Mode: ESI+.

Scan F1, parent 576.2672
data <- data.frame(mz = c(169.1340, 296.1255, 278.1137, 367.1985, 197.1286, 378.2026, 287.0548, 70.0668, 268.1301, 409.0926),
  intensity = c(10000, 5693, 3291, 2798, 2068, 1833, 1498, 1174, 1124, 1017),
  annotation = c("C9H17N2O+", "C13H18N3O5+", "C13H16N3O4+", NA, "C10H17N2O2+", "C19H28N3O5+ (loss of C8H10N2O4)", NA, NA, "C12H18N3O4+", NA))
-> C27H38N5O9+; most likely C27H37N5O9 as [M+H]+. No structure assigned. Estimated probability 0.78. Elutes at 3.4 min.
Structure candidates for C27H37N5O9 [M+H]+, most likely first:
CC(C)C(NC(=O)C1CCCN1C(=O)C(CO)NC(=O)C1CCC(=O)N1)C(=O)NC(Cc1ccc(O)cc1)C(=O)O (in silico) (11%)
other (89%)

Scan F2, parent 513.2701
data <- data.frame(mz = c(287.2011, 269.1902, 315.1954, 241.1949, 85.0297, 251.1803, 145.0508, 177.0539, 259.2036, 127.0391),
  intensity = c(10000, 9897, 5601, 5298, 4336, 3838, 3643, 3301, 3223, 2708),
  annotation = c("C19H27O2+", "C19H25O+", "C20H27O3+ (loss of C6H14O7)", "C18H25+", NA, "C19H23+", "C6H9O4+", NA, NA, "C6H7O3+"))
-> C26H41O10+; most likely C26H40O10 as [M+H]+. No structure assigned. Estimated probability 0.86. Elutes at 4.3 min.

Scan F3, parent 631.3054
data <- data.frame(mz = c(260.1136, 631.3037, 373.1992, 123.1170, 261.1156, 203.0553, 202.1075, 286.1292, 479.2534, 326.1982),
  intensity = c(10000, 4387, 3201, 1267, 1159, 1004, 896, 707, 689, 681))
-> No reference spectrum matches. Candidate ion formulas, none certain: C24H47N4O15+ 0.17. Small ions: 123.1170 C9H15+. Elutes at 4.6 min.

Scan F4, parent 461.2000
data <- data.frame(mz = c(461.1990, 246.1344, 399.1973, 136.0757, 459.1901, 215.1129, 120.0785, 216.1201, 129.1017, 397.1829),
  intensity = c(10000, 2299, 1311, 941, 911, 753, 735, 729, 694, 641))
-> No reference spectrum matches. Formula: undetermined. Precursor loses CH2O2 + H2O to 397.1829. Elutes at 3.6 min.

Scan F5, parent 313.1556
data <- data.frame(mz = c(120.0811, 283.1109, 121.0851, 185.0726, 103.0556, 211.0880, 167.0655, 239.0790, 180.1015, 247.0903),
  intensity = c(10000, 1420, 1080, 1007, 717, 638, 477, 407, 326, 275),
  annotation = c("C8H10N+ (loss of C10H11NO3)", NA, NA, NA, NA, "C13H11N2O+ (loss of C5H10O2)", NA, NA, NA, NA))
-> Ion formula probably C18H21N2O3+. The call may need more than this one scan. Estimated probability 0.62. Elutes at 3.7 min.
Structure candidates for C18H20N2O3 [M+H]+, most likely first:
Phe-Phe, NC(Cc1ccccc1)C(=O)NC(Cc1ccccc1)C(=O)O (48%)
other (52%)

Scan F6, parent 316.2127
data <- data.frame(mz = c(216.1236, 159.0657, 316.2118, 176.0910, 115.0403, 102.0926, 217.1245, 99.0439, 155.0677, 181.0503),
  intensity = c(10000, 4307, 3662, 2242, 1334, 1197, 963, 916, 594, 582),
  annotation = c("C10H18NO4+ (loss of C6H12O)", "C7H11O4+ (loss of C9H19NO)", "precursor", NA, "C5H7O3+", "C5H12NO+", NA, "C5H7O2+", NA, NA))
-> [M+H]+ of C16H29NO5; best candidate, uncertain: COC(=O)CCC(=O)OCCN1C(C)(C)CC(O)CC1(C)C. Estimated probability 0.64. Elutes at 1.5 min.
Structure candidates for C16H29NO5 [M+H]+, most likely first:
COC(=O)CCC(=O)OCCN1C(C)(C)CC(O)CC1(C)C (64%)
C=C(CC(=O)OC)OOCCN1C(C)(C)CC(O)CC1(C)C (6%)
COC(=O)CCC(=O)OCCN1C(C)(C)CCC(O)C1(C)C (3%)
other (27%)

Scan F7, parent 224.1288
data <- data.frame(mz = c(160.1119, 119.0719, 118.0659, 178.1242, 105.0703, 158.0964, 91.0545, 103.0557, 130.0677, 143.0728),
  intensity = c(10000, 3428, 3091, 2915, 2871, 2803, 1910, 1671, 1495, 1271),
  annotation = c("C11H14N+ (loss of CH2O2 + H2O)", NA, "C8H8N+ (loss of C4H10O3)", NA, "C8H9+ (loss of C4H9NO3)", "C11H12N+ (loss of CH6O3)", "C7H7+ (loss of C5H11NO3)", NA, NA, "C10H9N+•"))
-> Ion formula probably C12H18NO3+. The call may need more than this one scan. Estimated probability 0.57. Elutes at 0.7 min.

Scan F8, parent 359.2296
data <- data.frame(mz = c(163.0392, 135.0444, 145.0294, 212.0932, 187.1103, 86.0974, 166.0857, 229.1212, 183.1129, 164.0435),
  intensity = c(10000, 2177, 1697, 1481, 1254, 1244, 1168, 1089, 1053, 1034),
  annotation = c("C9H7O3+ (loss of C7H24N4O2)", "C8H7O2+", "C9H5O2+", "C10H14NO4+ (loss of C6H17N3O)", "C11H13N3+•", "C5H12N+", "C7H10N4O+•", "C13H15N3O+•", "C9H15N2O2+ (loss of C7H16N2O3)", NA))
-> Ion formula probably C16H31N4O5+. The call may need more than this one scan. Estimated probability 0.55. Elutes at 3.5 min.
Structure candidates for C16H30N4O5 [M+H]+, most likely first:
Ile-Gln-Val, CCC(C)C(N)C(=O)NC(CCC(N)=O)C(=O)NC(C(=O)O)C(C)C (9%)
Leu-Gln-Val, CC(C)CC(N)C(=O)NC(CCC(N)=O)C(=O)NC(C(=O)O)C(C)C (5%)
other (86%)

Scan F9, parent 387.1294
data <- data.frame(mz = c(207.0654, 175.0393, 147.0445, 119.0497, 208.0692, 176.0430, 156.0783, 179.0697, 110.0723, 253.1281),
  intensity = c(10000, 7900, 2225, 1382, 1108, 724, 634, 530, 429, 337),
  annotation = c("C11H11O4+ (loss of C6H12O6)", "C10H7O3+", "C9H7O2+", "C8H7O+", NA, NA, NA, NA, NA, NA))
-> Likely Sinapoylhexoside, COc1cc(C=CC(=O)OC2OC(CO)C(O)C(O)C2O)cc(OC)c1O or a close isomer (C17H22O10, [M+H]+). Estimated probability 0.77. Elutes at 3.4 min.
Structure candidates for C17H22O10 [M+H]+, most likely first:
COc1cc(C=CC(=O)OCC2OC(O)C(O)C(O)C2O)cc(OC)c1O (11%)
Sinapoylhexoside, COc1cc(C=CC(=O)OC2OC(CO)C(O)C(O)C2O)cc(OC)c1O (10%)
other (79%)

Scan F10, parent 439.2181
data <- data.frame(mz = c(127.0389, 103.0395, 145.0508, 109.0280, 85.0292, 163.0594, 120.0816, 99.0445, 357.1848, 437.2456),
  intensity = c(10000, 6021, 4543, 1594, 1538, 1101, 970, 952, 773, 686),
  annotation = c("C6H7O3+", "C4H7O3+", "C6H9O4+", "C6H5O2+", "C4H5O2+", NA, NA, "C5H7O2+", NA, NA))
-> C19H35O11+; most likely C19H34O11 as [M+H]+. No structure assigned. Estimated probability 0.70. Elutes at 3.6 min.

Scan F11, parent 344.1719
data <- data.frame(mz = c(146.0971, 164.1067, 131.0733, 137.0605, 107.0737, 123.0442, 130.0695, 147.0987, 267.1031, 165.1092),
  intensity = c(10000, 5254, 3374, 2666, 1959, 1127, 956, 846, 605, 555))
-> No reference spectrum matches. Formula: undetermined. Small ions: 146.0971 C10H12N+, 137.0605 C8H9O2+. Elutes at 3.2 min.

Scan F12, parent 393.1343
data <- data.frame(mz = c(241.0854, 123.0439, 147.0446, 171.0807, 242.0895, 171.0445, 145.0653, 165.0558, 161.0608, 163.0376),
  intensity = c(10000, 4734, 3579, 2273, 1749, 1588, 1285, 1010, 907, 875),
  annotation = c(NA, "C7H7O2+", "C9H7O2+", "C12H11O+", NA, "C11H7O2+", "C10H9O+", "C9H9O3+", "C10H9O2+", NA))
-> C23H21O6+; most likely C23H20O6 as [M+H]+. No structure assigned. Estimated probability 0.98. Elutes at 5.0 min.
Structure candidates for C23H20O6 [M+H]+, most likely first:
Oc1ccc(C2Oc3c(C=Cc4ccccc4)c(O)cc(O)c3CC2O)cc1O (in silico) (17%)
other (83%)

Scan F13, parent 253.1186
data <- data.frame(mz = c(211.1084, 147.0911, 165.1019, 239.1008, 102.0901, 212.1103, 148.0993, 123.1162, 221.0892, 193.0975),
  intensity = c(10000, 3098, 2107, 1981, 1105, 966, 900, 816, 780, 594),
  annotation = c("C10H15N2O3+ (loss of C2H2O)", "C9H11N2+ (loss of C3H6O4)", "C9H13N2O+ (loss of C3H4O3)", NA, NA, NA, NA, NA, NA, "C10H13N2O2+ (loss of C2H4O2)"))
-> Ion formula probably C12H17N2O4+. The call may need more than this one scan. Estimated probability 0.63. Elutes at 4.0 min.

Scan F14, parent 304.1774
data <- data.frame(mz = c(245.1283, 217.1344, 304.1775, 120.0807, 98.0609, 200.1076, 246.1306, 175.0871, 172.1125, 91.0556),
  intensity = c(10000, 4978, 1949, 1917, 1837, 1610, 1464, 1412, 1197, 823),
  annotation = c("C14H17N2O2+ (loss of CH5N3)", "C13H17N2O+ (loss of C2H5N3O)", "precursor", "C8H10N+ (loss of C7H12N4O2)", "C5H8NO+", "C13H14NO+ (loss of C2H8N4O)", NA, "C10H11N2O+ (loss of C5H11N3O)", "C12H14N+ (loss of C3H8N4O2)", NA))
-> Likely N=C(N)NCCCC1NC(=O)C(Cc2ccccc2)NC1=O or a close isomer (C15H21N5O2, [M+H]+). Estimated probability 0.74. Elutes at 0.9 min.
Structure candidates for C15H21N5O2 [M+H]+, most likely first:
N=C(N)NCCCC1NC(=O)C(Cc2ccccc2)NC1=O (74%)
other (26%)

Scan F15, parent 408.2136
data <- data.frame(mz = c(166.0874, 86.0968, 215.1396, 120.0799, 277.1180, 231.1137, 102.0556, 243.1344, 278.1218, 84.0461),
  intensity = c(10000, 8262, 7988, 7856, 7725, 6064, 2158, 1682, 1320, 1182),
  annotation = c("C9H12NO2+", "C5H12N+", "C10H19N2O3+ (loss of C10H11NO3)", NA, "C14H17N2O4+ (loss of C6H13NO2)", "C13H15N2O2+ (loss of C7H15NO4)", "C4H8NO2+", "C11H19N2O4+ (loss of C9H11NO2)", NA, NA))
-> Tentatively Ile-Glu-Phe, CCC(C)C(N)C(=O)NC(CCC(=O)O)C(=O)NC(Cc1ccccc1)C(=O)O or a related isomer (C20H29N3O6, [M+H]+). Estimated probability 0.52. Elutes at 3.7 min.
Structure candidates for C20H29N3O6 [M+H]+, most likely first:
Ile-Glu-Phe, CCC(C)C(N)C(=O)NC(CCC(=O)O)C(=O)NC(Cc1ccccc1)C(=O)O (34%)
Leu-Glu-Phe, CC(C)CC(N)C(=O)NC(CCC(=O)O)C(=O)NC(Cc1ccccc1)C(=O)O (9%)
Glu-Ile-Phe, CCC(C)C(NC(=O)C(N)CCC(=O)O)C(=O)NC(Cc1ccccc1)C(=O)O (4%)
other (53%)

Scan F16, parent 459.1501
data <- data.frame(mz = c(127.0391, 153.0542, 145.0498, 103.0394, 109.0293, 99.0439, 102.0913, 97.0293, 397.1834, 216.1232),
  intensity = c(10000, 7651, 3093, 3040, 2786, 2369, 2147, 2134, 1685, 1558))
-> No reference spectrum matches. Formula: undetermined. Small ions: 109.0293 C6H5O2+, 103.0394 C4H7O3+, 97.0293 C5H5O2+. Elutes at 3.5 min.

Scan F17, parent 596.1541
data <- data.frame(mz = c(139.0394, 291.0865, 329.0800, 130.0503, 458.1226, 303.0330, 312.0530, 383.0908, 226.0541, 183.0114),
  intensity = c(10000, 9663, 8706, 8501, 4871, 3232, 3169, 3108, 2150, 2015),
  annotation = c("C7H7O3+", NA, "C13H17N2O6S+", "C5H8NO3+", NA, NA, NA, NA, "C10H12NO3S+", "C8H7O3S+"))
-> Ion formula probably C25H30N3O12S+. Estimated probability 0.67. Elutes at 3.0 min.

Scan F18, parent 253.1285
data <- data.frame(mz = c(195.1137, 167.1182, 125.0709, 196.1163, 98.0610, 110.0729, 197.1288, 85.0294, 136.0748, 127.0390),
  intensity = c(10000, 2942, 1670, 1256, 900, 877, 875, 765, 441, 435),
  annotation = c("C10H15N2O2+ (loss of CH2N2O)", "C9H15N2O+ (loss of C2H2N2O2)", "C6H9N2O+ (loss of C5H8N2O2)", NA, "C5H8NO+ (loss of C6H9N3O2)", NA, "C10H17N2O2+ (loss of CN2O)", "C4H5O2+ (loss of C7H12N4O)", NA, "C6H7O3+ (loss of C5H10N4)"))
-> Tentatively Pro-His, O=C(O)C(Cc1cnc[nH]1)NC(=O)C1CCCN1 or a related isomer (C11H16N4O3, [M+H]+). Estimated probability 0.51. Elutes at 0.4 min.
Structure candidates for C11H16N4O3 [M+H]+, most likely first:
Pro-His, O=C(O)C(Cc1cnc[nH]1)NC(=O)C1CCCN1 (39%)
Histidylproline, NC(Cc1c[nH]cn1)C(=O)N1CCCC1C(=O)O (6%)
other (55%)

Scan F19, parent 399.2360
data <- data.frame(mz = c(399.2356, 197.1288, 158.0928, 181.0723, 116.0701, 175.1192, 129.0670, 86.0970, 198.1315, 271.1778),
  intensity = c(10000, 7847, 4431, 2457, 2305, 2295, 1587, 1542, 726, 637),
  annotation = c("precursor", "C10H17N2O2+", "C6H12N3O2+", "C7H9N4O2+", "C5H10NO2+", "C6H15N4O2+", "C5H9N2O2+", "C5H12N+", NA, "C12H23N4O3+ (loss of C5H8N2O2)"))
-> Likely Pyroglutamylisoleucylarginine, CCC(C)C(NC(=O)C1CCC(=O)N1)C(=O)NC(CCCN=C(N)N)C(=O)O or a close isomer (C17H30N6O5, [M+H]+). Estimated probability 0.81. Elutes at 0.7 min.
Structure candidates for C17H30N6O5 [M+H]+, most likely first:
CC(C)CC(NC(=O)C1CCC(=O)N1)C(=O)NC(CCCN=C(N)N)C(=O)O (15%)
Pyroglutamylisoleucylarginine, CCC(C)C(NC(=O)C1CCC(=O)N1)C(=O)NC(CCCN=C(N)N)C(=O)O (7%)
other (78%)

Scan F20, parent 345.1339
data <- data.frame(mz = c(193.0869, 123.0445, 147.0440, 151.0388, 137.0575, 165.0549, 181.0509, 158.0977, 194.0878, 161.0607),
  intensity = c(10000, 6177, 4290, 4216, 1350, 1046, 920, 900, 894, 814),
  annotation = c("C11H13O3+ (loss of C8H8O3)", "C7H7O2+", "C9H7O2+ (loss of C10H14O4)", "C8H7O3+ (loss of C11H14O3)", NA, "C9H9O3+ (loss of C10H12O3)", "C9H9O4+ (loss of C10H12O2)", NA, NA, "C10H9O2+ (loss of C9H12O4)"))
-> C19H21O6+; most likely C19H20O6 as [M+H]+. No structure assigned. Estimated probability 0.81. Elutes at 4.2 min.

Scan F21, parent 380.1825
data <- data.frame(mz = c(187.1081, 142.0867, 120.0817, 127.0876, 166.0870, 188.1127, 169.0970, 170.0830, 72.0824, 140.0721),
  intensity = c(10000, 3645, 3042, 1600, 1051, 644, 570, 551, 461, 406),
  annotation = c("C8H15N2O3+ (loss of C10H11NO3)", "C7H12NO2+", "C8H10N+", "C6H11N2O+", "C9H12NO2+", NA, "C8H13N2O2+", NA, NA, NA))
-> Tentatively Asp-Val-Phe, CC(C)C(NC(=O)C(N)CC(=O)O)C(=O)NC(Cc1ccccc1)C(=O)O or a related isomer (C18H25N3O6, [M+H]+). Estimated probability 0.70. Elutes at 3.3 min.
Structure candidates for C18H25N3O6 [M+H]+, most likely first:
Asp-Val-Phe, CC(C)C(NC(=O)C(N)CC(=O)O)C(=O)NC(Cc1ccccc1)C(=O)O (70%)
other (30%)

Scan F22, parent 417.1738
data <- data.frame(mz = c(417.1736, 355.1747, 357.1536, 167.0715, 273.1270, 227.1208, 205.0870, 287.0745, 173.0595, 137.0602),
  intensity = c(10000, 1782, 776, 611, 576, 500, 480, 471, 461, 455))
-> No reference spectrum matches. Formula: undetermined. Precursor loses C2H4O2 to 357.1536. Small ions: 167.0715 C9H11O3+. Elutes at 3.9 min.

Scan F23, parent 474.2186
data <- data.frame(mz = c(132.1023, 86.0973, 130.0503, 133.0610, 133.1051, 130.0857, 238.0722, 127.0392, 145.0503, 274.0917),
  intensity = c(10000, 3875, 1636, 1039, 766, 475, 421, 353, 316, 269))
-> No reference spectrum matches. Formula: undetermined. Small ions: 132.1023 C6H14NO2+, 130.0503 C5H8NO3+, 86.0973 C5H12N+. Commonly read as 86.0973 (leucine or isoleucine immonium), though other structures fit. Elutes at 0.3 min.

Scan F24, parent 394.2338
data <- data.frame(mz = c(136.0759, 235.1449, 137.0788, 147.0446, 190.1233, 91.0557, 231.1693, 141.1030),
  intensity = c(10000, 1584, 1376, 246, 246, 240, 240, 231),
  annotation = c("C8H10NO+", "C13H19N2O2+ (loss of C7H13NO3)", NA, NA, NA, NA, NA, NA))
-> C20H32N3O5+; most likely C20H31N3O5 as [M+H]+. No structure assigned. Estimated probability 0.97. Elutes at 3.6 min.
Structure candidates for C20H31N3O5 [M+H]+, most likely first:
Tyr-Val-Ile, CCC(C)C(NC(=O)C(NC(=O)C(N)Cc1ccc(O)cc1)C(C)C)C(=O)O (8%)
Tyr-Val-Leu, CC(C)CC(NC(=O)C(NC(=O)C(N)Cc1ccc(O)cc1)C(C)C)C(=O)O (7%)
other (85%)

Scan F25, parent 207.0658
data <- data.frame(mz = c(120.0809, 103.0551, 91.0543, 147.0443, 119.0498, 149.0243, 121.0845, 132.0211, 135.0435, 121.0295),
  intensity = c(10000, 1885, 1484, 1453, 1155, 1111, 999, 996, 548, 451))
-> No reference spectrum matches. Formula: undetermined. Precursor loses C2H4O2 to 147.0443. Small ions: 103.0551 C8H7+, 91.0543 C7H7+. Elutes at 3.4 min.

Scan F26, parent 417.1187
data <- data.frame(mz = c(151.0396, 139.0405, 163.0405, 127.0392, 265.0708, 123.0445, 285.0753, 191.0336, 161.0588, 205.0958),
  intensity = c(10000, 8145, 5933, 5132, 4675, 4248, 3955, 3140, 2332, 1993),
  annotation = c("C8H7O3+", NA, "C9H7O3+", "C6H7O3+", "C13H13O6+ (loss of C8H8O3)", "C7H7O2+", NA, "C10H7O4+", NA, NA))
-> Ion formula probably C21H21O9+. Estimated probability 0.66. Elutes at 3.6 min.

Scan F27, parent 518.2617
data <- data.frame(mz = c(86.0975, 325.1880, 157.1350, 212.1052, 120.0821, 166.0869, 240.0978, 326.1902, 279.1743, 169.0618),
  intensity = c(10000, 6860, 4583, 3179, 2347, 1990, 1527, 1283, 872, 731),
  annotation = c("C5H12N+", "C15H25N4O4+ (loss of C10H11NO3)", "C8H17N2O+", "C11H16O4+•", "C8H10N+", "C9H12NO2+", "C10H14N3O4+", NA, "C20H23O+", "C7H9N2O3+"))
-> C25H36N5O7+; most likely C25H35N5O7 as [M+H]+. No structure assigned. Estimated probability 0.88. Elutes at 4.2 min.

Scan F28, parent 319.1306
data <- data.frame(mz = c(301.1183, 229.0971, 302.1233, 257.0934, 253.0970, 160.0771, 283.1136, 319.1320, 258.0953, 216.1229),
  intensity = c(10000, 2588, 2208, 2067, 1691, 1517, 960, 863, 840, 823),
  annotation = c("C16H17N2O4+ (loss of H2O)", "C13H13N2O2+ (loss of C3H6O3)", NA, "C14H13N2O3+ (loss of C2H6O2)", "C15H13N2O2+ (loss of CH6O3)", "C10H10NO+ (loss of C6H9NO4)", NA, "precursor", NA, NA))
-> C16H19N2O5+; most likely C16H18N2O5 as [M+H]+. No structure assigned. Estimated probability 0.83. Elutes at 1.2 min.

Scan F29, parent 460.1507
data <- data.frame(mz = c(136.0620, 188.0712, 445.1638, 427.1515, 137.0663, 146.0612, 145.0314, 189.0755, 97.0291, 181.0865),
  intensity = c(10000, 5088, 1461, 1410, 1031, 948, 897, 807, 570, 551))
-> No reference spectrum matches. Formula: undetermined. Small ions: 97.0291 C5H5O2+. Elutes at 0.9 min.

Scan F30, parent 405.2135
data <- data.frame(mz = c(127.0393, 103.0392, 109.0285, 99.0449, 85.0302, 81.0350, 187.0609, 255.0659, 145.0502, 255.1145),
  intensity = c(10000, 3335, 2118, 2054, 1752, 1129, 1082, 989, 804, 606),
  annotation = c("C6H7O3+", "C4H7O3+", "C6H5O2+", "C5H7O2+", NA, NA, "C8H11O5+", NA, "C6H9O4+", NA))
-> Ion formula probably C19H33O9+. Estimated probability 0.73. Elutes at 4.6 min.

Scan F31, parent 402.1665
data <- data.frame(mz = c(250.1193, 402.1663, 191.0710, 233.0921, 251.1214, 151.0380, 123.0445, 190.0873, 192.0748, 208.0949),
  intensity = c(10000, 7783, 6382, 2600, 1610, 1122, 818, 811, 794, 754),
  annotation = c("C12H16N3O3+ (loss of C8H8O3)", "precursor", "C11H11O3+", "C12H13N2O3+ (loss of C8H11NO3)", NA, "C6H5N3O2+•", "C7H7O2+", "C11H12NO2+", NA, NA))
-> C20H24N3O6+; most likely C20H23N3O6 as [M+H]+. No structure assigned. Estimated probability 0.78. Elutes at 3.4 min.

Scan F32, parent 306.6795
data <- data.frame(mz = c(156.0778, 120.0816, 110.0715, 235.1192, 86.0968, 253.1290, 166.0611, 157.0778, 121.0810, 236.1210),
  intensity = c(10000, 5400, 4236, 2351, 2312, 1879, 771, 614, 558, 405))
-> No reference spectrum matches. Formula: undetermined. Small ions: 86.0968 C5H12N+. Commonly read as 86.0968 (leucine or isoleucine immonium), though other structures fit. Elutes at 3.4 min.

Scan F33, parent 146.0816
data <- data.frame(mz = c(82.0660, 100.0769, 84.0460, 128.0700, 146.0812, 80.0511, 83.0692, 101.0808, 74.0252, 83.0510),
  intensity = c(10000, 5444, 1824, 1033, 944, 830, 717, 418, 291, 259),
  annotation = c("C5H8N+ (loss of CH2O2 + H2O)", "C5H10NO+ (loss of CH2O2)", NA, NA, "precursor", NA, NA, NA, NA, NA))
-> C6H12NO3+; most likely C6H11NO3 as [M+H]+. No structure assigned. This scan alone may not settle the call. Estimated probability 0.92. Elutes at 0.3 min.
Structure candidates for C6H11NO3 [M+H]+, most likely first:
O=C(O)C1CCC(O)CN1 (7%)
CN1CC(O)CC1C(=O)O (4%)
other (89%)

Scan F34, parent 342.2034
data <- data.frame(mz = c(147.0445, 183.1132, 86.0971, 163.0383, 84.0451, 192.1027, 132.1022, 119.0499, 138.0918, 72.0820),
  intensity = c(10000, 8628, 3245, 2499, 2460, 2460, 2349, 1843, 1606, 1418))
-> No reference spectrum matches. Formula: undetermined. Small ions: 138.0918 C8H12NO+, 132.1022 C6H14NO2+, 86.0971 C5H12N+, 84.0451 C4H6NO+. Commonly read as 86.0971 (leucine or isoleucine immonium), 84.0451 (glutamate or glutamine fragment), though other structures fit. Elutes at 3.7 min.

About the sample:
Source given for the study: food fermentation metagenome
Instrument: maXis
Preparation in this study: Standard ethanol extraction; C18 reversed-phase UHPLC; Bruker maXis Impact QTOF, positive mode data-dependent MS/MS.
Material: chocolate almond-pressed juice
Beverage type: plant
Extract: ethanol
Method: C18 UHPLC, positive mode, maXis Impact
Study: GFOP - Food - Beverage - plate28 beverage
